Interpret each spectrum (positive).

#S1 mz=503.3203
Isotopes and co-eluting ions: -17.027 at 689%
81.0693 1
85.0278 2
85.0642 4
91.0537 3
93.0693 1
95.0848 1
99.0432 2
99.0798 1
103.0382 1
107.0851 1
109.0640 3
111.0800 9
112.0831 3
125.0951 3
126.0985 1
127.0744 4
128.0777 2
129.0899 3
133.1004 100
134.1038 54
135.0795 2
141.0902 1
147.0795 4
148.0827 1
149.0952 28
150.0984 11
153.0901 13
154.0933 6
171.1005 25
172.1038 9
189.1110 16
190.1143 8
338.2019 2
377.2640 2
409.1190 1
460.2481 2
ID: [M+NH4]+ of C29H40O6, probably CCCc1ccc(C2OC(C(O)CO)C3OC(c4ccc(CCC)cc4)OC(CCC)C3O2)cc1. What was isolated is the M+1 isotope of that ion. Estimated probability 0.75. tR 4.7 min. Collision energy 27.

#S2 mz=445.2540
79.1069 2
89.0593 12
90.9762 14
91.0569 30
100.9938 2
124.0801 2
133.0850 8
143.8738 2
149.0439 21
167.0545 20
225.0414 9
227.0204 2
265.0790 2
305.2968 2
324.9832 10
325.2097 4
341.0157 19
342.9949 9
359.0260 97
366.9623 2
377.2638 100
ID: Low-mass fragments fit 149.0439 C5H9O5+, 133.0850 C6H13O3+, 89.0593 C4H9O2+. The spectrum may be mixed. tR 4.7 min. Collision energy 27.

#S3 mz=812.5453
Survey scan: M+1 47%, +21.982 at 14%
86.0961 3
104.1063 1
124.9990 2
156.1121 3
184.0721 100 C5H15NO4P+
185.0756 1
794.5269 5 C44H77NO9P+
ID: Ion formula C44H79NO10P+; adduct and structure open. This scan alone may not settle the call. Estimated probability 0.93. tR 4.9 min. Collision energy 27.

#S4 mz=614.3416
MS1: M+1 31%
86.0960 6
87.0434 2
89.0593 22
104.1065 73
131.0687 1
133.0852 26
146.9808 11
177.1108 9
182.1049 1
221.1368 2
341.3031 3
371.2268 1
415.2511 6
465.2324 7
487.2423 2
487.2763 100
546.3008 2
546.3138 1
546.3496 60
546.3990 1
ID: Low-mass fragments fit 133.0852 C6H13O3+, 104.1065 C5H14NO+, 89.0593 C4H9O2+, 86.0960 C5H12N+. Commonly read as 133.0852 (polyethylene glycol unit), 104.1065 (choline), 89.0593 (polyethylene glycol unit), though other structures fit. tR 5.2 min. Collision energy 27.

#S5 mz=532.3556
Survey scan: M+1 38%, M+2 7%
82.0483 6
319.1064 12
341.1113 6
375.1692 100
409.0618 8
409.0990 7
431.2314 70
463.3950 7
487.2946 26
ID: Ion formula probably C31H48NO6+. What was isolated is the M+2 isotope of that ion. tR 5.3 min. Collision energy 27.

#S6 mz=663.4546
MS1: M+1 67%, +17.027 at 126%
82.9532 2
86.9642 3
197.9819 3
301.9287 2
315.0507 2
400.4246 2
405.7439 2
405.8356 2
405.8660 3
405.8960 4
421.9605 3
439.2004 14 C26H32O4P+
495.2626 100 C30H40O4P+
551.3253 64 C34H48O4P+
607.3876 23 C38H56O4P+
624.8295 2
ID: Likely Tris(2,4-di-tert-butylphenyl)phosphate, CC(C)(C)c1ccc(OP(=O)(Oc2ccc(C(C)(C)C)cc2C(C)(C)C)Oc2ccc(C(C)(C)C)cc2C(C)(C)C)c(C(C)(C)C)c1 or a close isomer (C42H63O4P, [M+H]+). Estimated probability 0.75. tR 5.4 min. Collision energy 27.
Structure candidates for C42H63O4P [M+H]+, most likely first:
Tris(2,4-di-tert-butylphenyl)phosphate, CC(C)(C)c1ccc(OP(=O)(Oc2ccc(C(C)(C)C)cc2C(C)(C)C)Oc2ccc(C(C)(C)C)cc2C(C)(C)C)c(C(C)(C)C)c1, p=40%
tris(3,5-ditert-butylphenyl) phosphate, CC(C)(C)c1cc(OP(=O)(Oc2cc(C(C)(C)C)cc(C(C)(C)C)c2)Oc2cc(C(C)(C)C)cc(C(C)(C)C)c2)cc(C(C)(C)C)c1, p=4%
not listed, p=56%

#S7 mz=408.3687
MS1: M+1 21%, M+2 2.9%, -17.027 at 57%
89.0593 79
91.0512 2
94.0800 2
107.0695 9 C4H11O3+
133.0851 73
148.8169 2
148.8273 3
148.8379 6
148.8490 4
148.8594 2
148.8799 2
148.8892 2
151.0958 12 C6H15O4+
177.1113 10
195.1214 100 C8H19O5+
230.1514 2
243.2535 2
340.2612 2
343.7033 2
ID: Tentatively 2-[2-[2-(2-tetradecoxyethoxy)ethoxy]ethoxy]ethanol, CCCCCCCCCCCCCCOCCOCCOCCOCCO or a related isomer (C22H46O5, [M+NH4]+). Estimated probability 0.63. tR 5.5 min. Collision energy 27.
Structure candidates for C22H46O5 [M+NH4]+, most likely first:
2-[2-[2-(2-tetradecoxyethoxy)ethoxy]ethoxy]ethanol, CCCCCCCCCCCCCCOCCOCCOCCOCCO, p=63%
not listed, p=37%

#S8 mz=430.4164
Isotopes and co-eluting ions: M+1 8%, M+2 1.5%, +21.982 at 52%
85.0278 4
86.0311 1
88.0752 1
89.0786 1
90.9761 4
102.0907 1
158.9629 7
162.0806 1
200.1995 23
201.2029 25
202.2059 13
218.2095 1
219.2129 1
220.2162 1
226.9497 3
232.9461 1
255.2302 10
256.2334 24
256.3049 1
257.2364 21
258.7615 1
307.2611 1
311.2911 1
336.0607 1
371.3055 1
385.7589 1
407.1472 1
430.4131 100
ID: Ion formula probably C26H54NO3+. What was isolated is the M+2 isotope of that ion. tR 5.5 min. Collision energy 27.

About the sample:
Organism: Helicoverpa armigera
MS platform: Thermo Fusion Tribrid Orbitrap
Medium: artificial diet
Method: positive mode
Treatment: artificial diet (control)
Material: whole larvae
Time: mid response (12-24 h)
This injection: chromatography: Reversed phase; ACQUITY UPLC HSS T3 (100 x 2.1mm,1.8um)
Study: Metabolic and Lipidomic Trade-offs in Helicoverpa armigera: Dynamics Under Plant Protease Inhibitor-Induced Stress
